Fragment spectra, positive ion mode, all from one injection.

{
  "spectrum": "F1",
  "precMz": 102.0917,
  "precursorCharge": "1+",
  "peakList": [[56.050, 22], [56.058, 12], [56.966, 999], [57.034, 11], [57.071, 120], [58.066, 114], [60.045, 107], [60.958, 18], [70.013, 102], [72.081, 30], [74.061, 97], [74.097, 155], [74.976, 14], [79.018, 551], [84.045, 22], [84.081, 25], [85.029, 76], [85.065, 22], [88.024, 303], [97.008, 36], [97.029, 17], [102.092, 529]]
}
Ion formula probably C5H12NO+. A better scan would help confirm this. Some main peaks are unassigned, so the spectrum may be mixed. RT 0.3 min.

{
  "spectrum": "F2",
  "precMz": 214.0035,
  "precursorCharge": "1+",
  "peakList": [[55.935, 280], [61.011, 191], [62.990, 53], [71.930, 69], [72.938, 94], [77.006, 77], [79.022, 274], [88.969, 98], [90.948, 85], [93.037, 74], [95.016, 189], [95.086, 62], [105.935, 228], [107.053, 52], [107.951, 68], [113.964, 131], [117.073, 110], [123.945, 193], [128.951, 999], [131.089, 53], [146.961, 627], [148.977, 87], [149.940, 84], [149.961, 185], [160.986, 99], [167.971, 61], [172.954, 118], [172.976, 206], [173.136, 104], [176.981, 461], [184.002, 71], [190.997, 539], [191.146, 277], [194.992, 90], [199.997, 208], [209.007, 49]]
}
Reads as inorganic or metal-containing ion. A better scan would help confirm this. Confidence 0.78. RT 0.3 min.

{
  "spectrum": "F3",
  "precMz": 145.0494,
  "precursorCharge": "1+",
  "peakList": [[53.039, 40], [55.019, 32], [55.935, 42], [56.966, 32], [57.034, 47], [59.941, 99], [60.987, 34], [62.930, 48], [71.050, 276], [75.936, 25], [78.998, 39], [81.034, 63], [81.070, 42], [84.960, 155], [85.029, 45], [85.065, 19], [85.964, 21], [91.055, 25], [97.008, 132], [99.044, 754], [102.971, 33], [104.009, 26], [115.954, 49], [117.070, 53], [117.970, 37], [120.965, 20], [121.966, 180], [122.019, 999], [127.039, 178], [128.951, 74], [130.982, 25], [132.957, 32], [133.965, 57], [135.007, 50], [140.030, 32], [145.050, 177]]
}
Composition C6H9O4+; not identified further. RT 0.3 min.

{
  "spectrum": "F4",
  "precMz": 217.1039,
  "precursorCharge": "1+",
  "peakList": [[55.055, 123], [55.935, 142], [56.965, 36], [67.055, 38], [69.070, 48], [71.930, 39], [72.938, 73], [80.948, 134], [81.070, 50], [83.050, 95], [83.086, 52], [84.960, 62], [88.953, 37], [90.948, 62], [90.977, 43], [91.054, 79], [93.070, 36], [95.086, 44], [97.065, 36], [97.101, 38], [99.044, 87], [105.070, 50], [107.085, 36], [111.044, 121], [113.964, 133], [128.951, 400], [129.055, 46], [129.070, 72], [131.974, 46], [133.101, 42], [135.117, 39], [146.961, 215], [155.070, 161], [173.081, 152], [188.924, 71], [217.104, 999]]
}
Ion formula probably C8H18NaO5+. The call may need more than this one scan. RT 0.3 min.

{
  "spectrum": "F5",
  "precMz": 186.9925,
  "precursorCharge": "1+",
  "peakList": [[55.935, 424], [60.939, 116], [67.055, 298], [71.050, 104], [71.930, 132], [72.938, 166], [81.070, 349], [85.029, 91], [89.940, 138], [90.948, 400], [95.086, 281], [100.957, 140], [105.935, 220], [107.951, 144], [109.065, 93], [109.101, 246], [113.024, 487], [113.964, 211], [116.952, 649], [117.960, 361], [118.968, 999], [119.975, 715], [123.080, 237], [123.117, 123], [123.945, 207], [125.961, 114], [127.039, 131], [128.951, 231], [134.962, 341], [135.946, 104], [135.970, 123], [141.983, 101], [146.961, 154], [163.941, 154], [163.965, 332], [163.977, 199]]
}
Reads as inorganic or metal-containing ion. Confidence 0.65. RT 0.3 min.

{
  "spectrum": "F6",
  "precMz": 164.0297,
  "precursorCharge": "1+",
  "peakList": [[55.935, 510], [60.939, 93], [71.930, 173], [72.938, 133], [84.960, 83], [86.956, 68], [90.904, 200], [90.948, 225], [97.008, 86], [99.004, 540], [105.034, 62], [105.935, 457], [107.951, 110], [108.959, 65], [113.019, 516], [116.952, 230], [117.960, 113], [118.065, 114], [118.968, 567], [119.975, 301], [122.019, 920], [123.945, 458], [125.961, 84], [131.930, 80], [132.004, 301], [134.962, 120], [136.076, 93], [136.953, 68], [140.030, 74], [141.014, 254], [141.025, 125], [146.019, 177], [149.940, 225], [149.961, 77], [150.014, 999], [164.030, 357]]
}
Precursor loses H2O to 146.019, CH4O to 132.004, C2H2O to 122.019. Formula: undetermined. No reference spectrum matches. RT 0.3 min.

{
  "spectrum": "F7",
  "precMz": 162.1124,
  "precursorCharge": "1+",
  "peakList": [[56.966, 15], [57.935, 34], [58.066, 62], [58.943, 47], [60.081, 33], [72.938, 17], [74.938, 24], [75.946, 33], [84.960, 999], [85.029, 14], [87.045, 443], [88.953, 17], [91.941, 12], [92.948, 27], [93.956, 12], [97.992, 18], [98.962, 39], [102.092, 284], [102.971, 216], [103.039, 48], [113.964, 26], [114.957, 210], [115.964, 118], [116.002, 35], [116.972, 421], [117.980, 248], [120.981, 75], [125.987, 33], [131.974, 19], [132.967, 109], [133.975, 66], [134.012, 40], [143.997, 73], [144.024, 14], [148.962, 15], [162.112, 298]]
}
Composition C7H16NO3+; not identified further. Some main peaks are unassigned, so the spectrum may be mixed. RT 0.3 min.

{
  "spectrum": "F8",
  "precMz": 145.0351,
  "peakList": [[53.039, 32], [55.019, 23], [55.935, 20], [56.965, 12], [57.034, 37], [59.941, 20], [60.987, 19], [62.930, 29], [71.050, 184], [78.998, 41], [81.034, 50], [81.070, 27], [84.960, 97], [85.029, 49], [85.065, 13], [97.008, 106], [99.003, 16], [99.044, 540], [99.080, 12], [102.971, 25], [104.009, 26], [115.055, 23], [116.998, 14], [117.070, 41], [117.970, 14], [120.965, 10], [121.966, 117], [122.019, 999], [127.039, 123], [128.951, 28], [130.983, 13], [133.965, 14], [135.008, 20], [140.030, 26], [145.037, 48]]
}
Formula: undetermined. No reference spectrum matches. RT 0.4 min.

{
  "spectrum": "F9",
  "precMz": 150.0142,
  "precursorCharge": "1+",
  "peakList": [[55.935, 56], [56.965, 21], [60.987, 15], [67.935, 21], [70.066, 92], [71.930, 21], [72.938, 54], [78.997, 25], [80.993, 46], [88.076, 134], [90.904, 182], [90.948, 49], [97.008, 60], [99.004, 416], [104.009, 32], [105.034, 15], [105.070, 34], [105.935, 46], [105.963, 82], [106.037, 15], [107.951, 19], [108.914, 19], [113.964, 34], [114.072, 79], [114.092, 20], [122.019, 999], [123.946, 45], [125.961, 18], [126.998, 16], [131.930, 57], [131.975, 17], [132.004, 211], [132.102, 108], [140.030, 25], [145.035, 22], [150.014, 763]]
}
Precursor loses H2O to 132.004, CO to 122.019. Formula: undetermined. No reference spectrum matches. RT 0.2 min.

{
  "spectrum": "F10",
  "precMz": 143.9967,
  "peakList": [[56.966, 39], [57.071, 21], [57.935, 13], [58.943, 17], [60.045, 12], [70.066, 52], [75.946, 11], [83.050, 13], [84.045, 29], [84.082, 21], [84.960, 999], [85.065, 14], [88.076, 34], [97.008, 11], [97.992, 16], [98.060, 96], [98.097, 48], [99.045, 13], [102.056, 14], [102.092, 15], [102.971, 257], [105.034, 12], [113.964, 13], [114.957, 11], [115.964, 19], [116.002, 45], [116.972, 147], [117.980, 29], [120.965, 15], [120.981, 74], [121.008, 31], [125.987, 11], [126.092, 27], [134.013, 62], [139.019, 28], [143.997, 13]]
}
Reads as calcium adduct ion (CaC4H5N2Na+). Confidence 0.80. RT 0.4 min.

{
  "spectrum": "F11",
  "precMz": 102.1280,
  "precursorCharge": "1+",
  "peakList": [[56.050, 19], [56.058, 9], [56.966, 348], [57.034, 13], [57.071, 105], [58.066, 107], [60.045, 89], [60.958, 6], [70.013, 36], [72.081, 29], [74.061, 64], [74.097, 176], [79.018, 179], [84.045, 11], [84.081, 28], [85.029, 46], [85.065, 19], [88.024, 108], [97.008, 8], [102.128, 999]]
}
C6H16N+; most likely C6H15N as [M+H]+. No structure assigned. RT 0.3 min.

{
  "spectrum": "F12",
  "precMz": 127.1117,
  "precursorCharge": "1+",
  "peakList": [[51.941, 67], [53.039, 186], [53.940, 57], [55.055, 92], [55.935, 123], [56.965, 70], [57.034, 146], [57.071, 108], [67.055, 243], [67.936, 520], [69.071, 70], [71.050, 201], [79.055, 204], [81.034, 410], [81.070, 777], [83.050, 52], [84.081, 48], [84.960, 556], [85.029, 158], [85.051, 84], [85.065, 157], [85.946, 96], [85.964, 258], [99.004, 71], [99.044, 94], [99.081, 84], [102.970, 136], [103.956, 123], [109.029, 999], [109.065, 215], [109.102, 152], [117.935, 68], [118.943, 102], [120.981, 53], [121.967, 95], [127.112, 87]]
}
C8H15O+; most likely C8H14O as [M+H]+. No structure assigned. RT 0.2 min.

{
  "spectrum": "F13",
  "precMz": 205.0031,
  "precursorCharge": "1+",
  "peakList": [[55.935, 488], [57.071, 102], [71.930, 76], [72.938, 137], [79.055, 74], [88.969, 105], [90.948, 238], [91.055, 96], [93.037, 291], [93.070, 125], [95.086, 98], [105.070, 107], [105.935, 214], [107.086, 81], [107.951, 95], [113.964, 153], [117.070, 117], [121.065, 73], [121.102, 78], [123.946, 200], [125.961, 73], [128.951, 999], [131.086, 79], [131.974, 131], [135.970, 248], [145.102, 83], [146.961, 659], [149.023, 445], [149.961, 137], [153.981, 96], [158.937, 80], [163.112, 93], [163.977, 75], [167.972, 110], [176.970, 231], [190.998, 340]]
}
Reads as inorganic or metal-containing ion. Confidence 0.80. RT 0.3 min.

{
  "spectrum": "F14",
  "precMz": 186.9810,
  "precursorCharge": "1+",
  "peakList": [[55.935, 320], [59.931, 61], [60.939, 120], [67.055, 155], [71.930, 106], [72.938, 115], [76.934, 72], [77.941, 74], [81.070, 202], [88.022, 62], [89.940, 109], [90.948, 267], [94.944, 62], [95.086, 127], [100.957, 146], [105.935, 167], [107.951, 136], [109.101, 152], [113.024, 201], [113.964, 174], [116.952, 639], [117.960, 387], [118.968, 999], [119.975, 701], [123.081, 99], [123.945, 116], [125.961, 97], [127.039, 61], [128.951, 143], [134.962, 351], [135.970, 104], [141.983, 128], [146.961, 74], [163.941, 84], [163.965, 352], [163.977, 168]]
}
Reads as inorganic or metal-containing ion. Confidence 0.80. RT 0.3 min.

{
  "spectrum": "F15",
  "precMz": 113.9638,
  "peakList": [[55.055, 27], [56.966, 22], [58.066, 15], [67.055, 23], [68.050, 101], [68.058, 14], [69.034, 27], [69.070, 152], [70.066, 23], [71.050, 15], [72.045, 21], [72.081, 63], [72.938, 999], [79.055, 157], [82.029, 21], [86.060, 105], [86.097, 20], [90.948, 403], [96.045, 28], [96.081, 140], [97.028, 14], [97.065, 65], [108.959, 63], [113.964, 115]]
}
Reads as iron adduct ion (FeC2H4NO+). Confidence 0.97. RT 0.4 min.

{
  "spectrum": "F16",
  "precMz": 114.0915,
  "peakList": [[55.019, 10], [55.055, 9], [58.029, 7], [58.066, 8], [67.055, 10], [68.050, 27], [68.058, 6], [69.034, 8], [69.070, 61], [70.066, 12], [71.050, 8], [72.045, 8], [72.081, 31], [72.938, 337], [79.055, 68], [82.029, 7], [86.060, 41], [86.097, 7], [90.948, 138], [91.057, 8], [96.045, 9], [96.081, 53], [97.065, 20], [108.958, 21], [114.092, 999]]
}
C6H12NO+; most likely C6H11NO as [M+H]+. No structure assigned. RT 0.4 min.

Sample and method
MS platform: Q Exactive Plus
Run type: blank
Method: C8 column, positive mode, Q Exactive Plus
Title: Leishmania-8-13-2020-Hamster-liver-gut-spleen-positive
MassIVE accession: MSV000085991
